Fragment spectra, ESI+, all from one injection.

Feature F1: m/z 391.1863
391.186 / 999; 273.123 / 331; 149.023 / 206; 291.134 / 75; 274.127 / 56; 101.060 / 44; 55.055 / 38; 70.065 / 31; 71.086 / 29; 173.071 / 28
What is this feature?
Tentative formulas, best first: C20H27N2O6+ 0.62. Assuming C20H27N2O6+: main product ions: 291.134 C15H19N2O4+, 273.123 C15H17N2O3+, 173.071 C10H9N2O+, 149.023 C8H5O3+, 101.060 C5H9O2+, 71.086 C5H11+, 70.065 C4H8N+, 55.055 C4H7+. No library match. It comes off at 2.5 min.

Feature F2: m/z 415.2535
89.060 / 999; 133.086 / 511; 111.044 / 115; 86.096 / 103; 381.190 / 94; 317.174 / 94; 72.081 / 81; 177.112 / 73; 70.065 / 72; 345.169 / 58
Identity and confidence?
By mass alone: 133.086 C6H13O3+, 111.044 C6H7O2+, 89.060 C4H9O2+, 86.096 C5H12N+, 72.081 C4H10N+, 70.065 C4H8N+. Often a marker: 133.086 (polyethylene glycol unit), 89.060 (polyethylene glycol unit); isomers are possible. Formula: undetermined. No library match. It comes off at 2.5 min.

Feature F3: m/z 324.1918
181.097 / 999 [C9H13N2O2+]; 184.108 / 183 [C8H14N3O2+]; 163.086 / 136 [C9H11N2O+]; 182.101 / 102; 297.192 / 51; 86.096 / 47 [C5H12N+]; 126.092 / 42 [C7H12NO+]; 130.086 / 38; 211.144 / 37; 84.081 / 31
Annotation?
Tentative composition C16H26N3O4+. A better scan would help confirm this. It comes off at 2.5 min.

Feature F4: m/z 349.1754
349.176 / 999 [C18H25N2O5+ precursor]; 249.123 / 257 [C13H17N2O3+]; 290.150 / 40; 101.060 / 39 [C5H9O2+]; 55.055 / 35 [C4H7+]; 250.127 / 33; 149.071 / 29 [C8H9N2O+]; 86.097 / 22 [C5H12N+]; 70.065 / 21 [C4H8N+]; 114.066 / 19
Annotation?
[M+H]+ of C18H24N2O5; probably Enalaprilat, CC(NC(CCc1ccccc1)C(=O)O)C(=O)N1CCCC1C(=O)O or a near isomer. A better scan would help confirm this. It comes off at 2.5 min.
Possible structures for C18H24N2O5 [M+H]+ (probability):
Enalaprilat, CC(NC(CCc1ccccc1)C(=O)O)C(=O)N1CCCC1C(=O)O: 75%
not listed: 25%

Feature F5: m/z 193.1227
133.101 / 999 [C10H13+ (loss of C2H4O2)]; 147.117 / 468 [C11H15+ (loss of CH2O2)]; 193.123 / 212 [C12H17O2+ precursor]; 107.086 / 191 [C8H11+ (loss of C4H6O2)]; 105.070 / 137 [C8H9+ (loss of C4H8O2)]; 134.105 / 130; 175.112 / 125 [C12H15O+ (loss of H2O)]; 165.128 / 101 [C11H17O+ (loss of CO)]; 91.054 / 85 [C7H7+]; 159.068 / 77
Which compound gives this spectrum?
Likely Jasmonic acid, CCC=CCC1C(=O)CCC1CC(=O)O (C12H18O3, [M+H-H2O]+). It comes off at 2.5 min.
Possible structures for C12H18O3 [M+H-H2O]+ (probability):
Jasmonic acid, CCC=CCC1C(=O)CCC1CC(=O)O: 74%
not listed: 26%

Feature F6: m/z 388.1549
176.082 / 999 [C9H10N3O+]; 388.154 / 820 [C19H23ClN5O2+ precursor]; 148.051 / 279 [C7H6N3O+]; 177.085 / 76; 148.087 / 59 [C8H10N3+]; 86.096 / 45 [C5H12N+]; 72.081 / 33; 89.060 / 32; 116.071 / 27; 209.081 / 25
What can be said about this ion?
Tentatively 4'-hydroxytrazodone, O=c1n(CCCN2CCN(c3ccc(O)c(Cl)c3)CC2)nc2ccccn12 (C19H22ClN5O2, [M+H]+). It comes off at 2.6 min.
Possible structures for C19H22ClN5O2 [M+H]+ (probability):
4'-hydroxytrazodone, O=c1n(CCCN2CCN(c3ccc(O)c(Cl)c3)CC2)nc2ccccn12: 61%
O=c1n(CCC[N+]2([O-])CCN(c3cccc(Cl)c3)CC2)nc2ccccn12: 4%
not listed: 35%

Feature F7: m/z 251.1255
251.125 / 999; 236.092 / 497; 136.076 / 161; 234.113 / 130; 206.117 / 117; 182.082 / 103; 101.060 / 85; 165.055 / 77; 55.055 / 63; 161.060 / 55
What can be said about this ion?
Tentative composition C12H20NaO4+. A better scan would help confirm this. It comes off at 2.6 min.

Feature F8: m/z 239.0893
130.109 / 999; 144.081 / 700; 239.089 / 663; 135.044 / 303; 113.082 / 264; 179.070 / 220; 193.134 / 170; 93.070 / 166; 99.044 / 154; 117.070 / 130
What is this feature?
Tentative composition C10H16NaO5+. Another ion of the same compound would help confirm this. It comes off at 2.6 min.

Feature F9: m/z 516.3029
89.060 / 999 [C4H9O2+]; 133.086 / 479 [C6H13O3+]; 87.044 / 431 [C4H7O2+]; 99.044 / 367 [C5H7O2+]; 111.044 / 244 [C6H7O2+]; 155.070 / 204 [C8H11O3+]; 69.034 / 184 [C4H5O+]; 125.060 / 116 [C7H9O2+]; 83.049 / 102 [C5H7O+]; 499.274 / 75 [C22H43O12+ (loss of NH3)]
Annotation?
Tentative composition C22H46NO12+. It comes off at 2.6 min.
Possible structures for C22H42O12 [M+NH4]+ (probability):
OCCOCCOCCOCCOC1COC2C(OCCOCCOCCOCCO)COC12: 28%
O=C(CCCCC(=O)OCCOCCOCCOCCO)OCCOCCOCCOCCO: 6%
OCCOCCOCCOCCOCCOC1COC2C(OCCOCCOCCO)COC12 (in silico): 3%
not listed: 63%

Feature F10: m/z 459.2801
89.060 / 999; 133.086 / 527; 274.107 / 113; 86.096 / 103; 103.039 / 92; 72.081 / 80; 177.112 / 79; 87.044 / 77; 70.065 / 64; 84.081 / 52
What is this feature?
By mass alone: 133.086 C6H13O3+, 103.039 C4H7O3+, 89.060 C4H9O2+, 87.044 C4H7O2+, 86.096 C5H12N+, 84.081 C5H10N+, 72.081 C4H10N+, 70.065 C4H8N+. Often a marker: 133.086 (polyethylene glycol unit), 89.060 (polyethylene glycol unit); isomers are possible. Formula: undetermined. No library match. It comes off at 2.6 min.

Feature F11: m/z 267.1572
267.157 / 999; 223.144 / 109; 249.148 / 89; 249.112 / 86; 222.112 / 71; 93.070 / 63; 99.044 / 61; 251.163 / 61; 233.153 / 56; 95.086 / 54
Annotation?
Tentative composition C13H24NaO4+. A better scan would help confirm this. It comes off at 2.6 min.

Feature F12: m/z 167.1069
84.960 / 999; 149.096 / 525 [C10H13O+ (loss of H2O)]; 107.086 / 433 [C8H11+ (loss of C2H4O2)]; 167.107 / 287 [C10H15O2+ precursor]; 109.065 / 217 [C7H9O+ (loss of C3H6O)]; 102.970 / 175; 121.101 / 132 [C9H13+ (loss of CH2O2)]; 120.081 / 99; 81.070 / 86 [C6H9+ (loss of C4H6O2)]; 93.070 / 84 [C7H9+ (loss of C3H6O2)]
What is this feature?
Composition C10H15O2+; not identified further. It comes off at 2.6 min.

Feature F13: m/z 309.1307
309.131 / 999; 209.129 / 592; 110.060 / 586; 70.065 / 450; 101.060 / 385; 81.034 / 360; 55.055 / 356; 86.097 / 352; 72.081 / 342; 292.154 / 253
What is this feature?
By mass alone: 110.060 C6H8NO+, 101.060 C5H9O2+, 86.097 C5H12N+, 81.034 C5H5O+, 72.081 C4H10N+, 70.065 C4H8N+, 55.055 C4H7+. Often a marker: 86.097 (leucine or isoleucine immonium), 70.065 (proline immonium); isomers are possible. Formula: undetermined. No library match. It comes off at 2.6 min.

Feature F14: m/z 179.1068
119.086 / 999 [C9H11+ (loss of C2H4O2)]; 133.101 / 351 [C10H13+ (loss of CH2O2)]; 91.054 / 206 [C7H7+ (loss of C4H8O2)]; 179.107 / 198 [C11H15O2+ precursor]; 161.096 / 135 [C11H13O+ (loss of H2O)]; 111.968 / 128; 137.096 / 114 [C9H13O+ (loss of C2H2O)]; 117.070 / 78 [C9H9+ (loss of C2H6O2)]; 120.089 / 76; 80.050 / 75
Best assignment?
Likely formula C11H14O2 ([M+H]+, ion C11H15O2+). It comes off at 2.7 min.

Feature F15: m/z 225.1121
119.086 / 999 [C9H11+]; 179.107 / 401 [C11H15O2+ (loss of CH2O2)]; 164.107 / 390; 161.096 / 320 [C11H13O+ (loss of CH2O2 + H2O)]; 165.091 / 284 [C10H13O2+ (loss of C2H4O2)]; 137.096 / 278 [C9H13O+ (loss of C3H4O3)]; 133.101 / 273 [C10H13+ (loss of C2H4O4)]; 121.029 / 260 [C7H5O2+]; 121.101 / 239 [C9H13+]; 149.096 / 235 [C10H13O+ (loss of C2H4O3)]
Annotation?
Likely formula C12H16O4 ([M+H]+, ion C12H17O4+). It comes off at 2.7 min.

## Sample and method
Source: Homo sapiens
MS platform: Q Exactive
Preparation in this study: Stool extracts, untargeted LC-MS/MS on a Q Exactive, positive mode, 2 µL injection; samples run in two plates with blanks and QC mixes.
Material: stool
Method: positive mode, Q Exactive
Clinical group: schizophrenia
Study: Schizophrenia and aging study
Repository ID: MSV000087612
